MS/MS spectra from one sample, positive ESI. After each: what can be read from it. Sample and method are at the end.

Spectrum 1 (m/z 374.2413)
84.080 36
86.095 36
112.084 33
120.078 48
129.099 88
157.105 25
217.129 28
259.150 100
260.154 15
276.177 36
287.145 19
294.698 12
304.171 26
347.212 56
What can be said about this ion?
Small ions: 86.095 C5H12N+, 84.080 C5H10N+. Often a marker: 86.095 (leucine or isoleucine immonium), 84.080 (lysine or pipecolate immonium); isomers are possible. Formula: undetermined. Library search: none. Retention time: 183 s.

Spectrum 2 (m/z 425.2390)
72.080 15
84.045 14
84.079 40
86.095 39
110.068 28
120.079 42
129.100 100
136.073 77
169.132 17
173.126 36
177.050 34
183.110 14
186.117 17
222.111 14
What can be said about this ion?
Small ions: 86.095 C5H12N+, 84.079 C5H10N+, 84.045 C4H6NO+, 72.080 C4H10N+. Often a marker: 86.095 (leucine or isoleucine immonium), 84.079 (lysine or pipecolate immonium); isomers are possible. Formula: undetermined. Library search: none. Retention time: 173 s.

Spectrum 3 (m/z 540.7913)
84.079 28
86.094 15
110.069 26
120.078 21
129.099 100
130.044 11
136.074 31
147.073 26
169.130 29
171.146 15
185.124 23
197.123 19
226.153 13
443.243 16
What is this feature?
Small ions: 86.094 C5H12N+, 84.079 C5H10N+. Often a marker: 86.094 (leucine or isoleucine immonium), 84.079 (lysine or pipecolate immonium); isomers are possible. Formula: undetermined. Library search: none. Retention time: 186 s.

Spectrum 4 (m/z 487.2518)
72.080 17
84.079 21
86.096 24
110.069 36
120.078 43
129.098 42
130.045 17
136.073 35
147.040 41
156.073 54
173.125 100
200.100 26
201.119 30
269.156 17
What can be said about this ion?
Small ions: 86.096 C5H12N+, 84.079 C5H10N+, 72.080 C4H10N+. Often a marker: 86.096 (leucine or isoleucine immonium), 84.079 (lysine or pipecolate immonium); isomers are possible. Formula: undetermined. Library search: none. Retention time: 174 s.

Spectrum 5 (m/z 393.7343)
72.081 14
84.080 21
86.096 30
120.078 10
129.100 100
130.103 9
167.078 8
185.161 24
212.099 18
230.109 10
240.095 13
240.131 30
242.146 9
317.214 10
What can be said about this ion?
Small ions: 86.096 C5H12N+, 84.080 C5H10N+, 72.081 C4H10N+. Often a marker: 86.096 (leucine or isoleucine immonium), 84.080 (lysine or pipecolate immonium); isomers are possible. Formula: undetermined. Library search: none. Retention time: 158 s.

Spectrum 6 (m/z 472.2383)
86.095 10 C5H12N+
120.079 12
123.041 25
129.100 36
136.074 14 C8H10NO+
147.041 21
163.037 17 C9H7O3+
165.051 9
222.109 100 C12H16NO3+
223.111 11
279.059 8 C12H11N2O6+
293.180 22
310.208 9 C16H28N3O3+
472.235 15 C25H34N3O6+ (precursor)
Annotation?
Tentatively O=C(C=Cc1ccc(O)c(O)c1)NCCCCNCCCNC(=O)CCc1ccc(O)c(O)c1 (C25H33N3O6, [M+H]+). A better scan would help confirm this. (p = 0.54). Retention time: 174 s.
Chance of each structure for C25H33N3O6 [M+H]+: O=C(C=Cc1ccc(O)c(O)c1)NCCCCNCCCNC(=O)CCc1ccc(O)c(O)c1 0.54; none of these 0.46

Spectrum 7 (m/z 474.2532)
123.041 11
165.051 12
222.109 100 C12H16NO3+
223.112 15
236.124 10
293.182 5 C16H25N2O3+
310.207 3
457.229 4
474.253 59 C25H36N3O6+ (precursor)
Identity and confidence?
[M+H]+ of C25H35N3O6, probably Di-dihydrocaffeoyl spermidine, O=C(CCc1ccc(O)c(O)c1)NCCCCNCCCNC(=O)CCc1ccc(O)c(O)c1. Class: Phenols. (p = 0.80). Retention time: 161 s.
Chance of each structure for C25H35N3O6 [M+H]+: Di-dihydrocaffeoyl spermidine, O=C(CCc1ccc(O)c(O)c1)NCCCCNCCCNC(=O)CCc1ccc(O)c(O)c1 0.80; NCCCCN(CCCNC(=O)CCc1ccc(O)c(O)c1)C(=O)CCc1ccc(O)c(O)c1 0.06; NCCCNCCCCN(C(=O)CCc1ccc(O)c(O)c1)C(=O)CCc1ccc(O)c(O)c1 0.03; NCCCN(CCCCNC(=O)CCc1ccc(O)c(O)c1)C(=O)CCc1ccc(O)c(O)c1 0.03; none of these 0.08

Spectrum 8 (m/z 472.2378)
123.041 8
147.041 4
163.036 41
164.039 5
165.051 7
222.108 100
223.111 12
234.108 9
239.135 5
293.182 17 C16H25N2O3+
310.208 17 C16H28N3O3+
472.237 42 C25H34N3O6+ (precursor)
What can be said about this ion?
Tentatively O=C(C=Cc1ccc(O)c(O)c1)NCCCCNCCCNC(=O)CCc1ccc(O)c(O)c1 (C25H33N3O6, [M+H]+). (p = 0.61). Retention time: 172 s.
Chance of each structure for C25H33N3O6 [M+H]+: O=C(C=Cc1ccc(O)c(O)c1)NCCCCNCCCNC(=O)CCc1ccc(O)c(O)c1 0.61; none of these 0.39

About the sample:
Sample origin: Solanum tuberosum
MS platform: maXis
Preparation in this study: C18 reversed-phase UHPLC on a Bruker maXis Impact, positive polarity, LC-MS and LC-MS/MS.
Study design: Metabolite profiling of potato samples, probably covering several varieties or preparations with three replicates each. The runs include blanks and standard mixes.
Method: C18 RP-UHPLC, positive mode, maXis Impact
Project: Food potato 2018
Keywords: Food, potato
Repository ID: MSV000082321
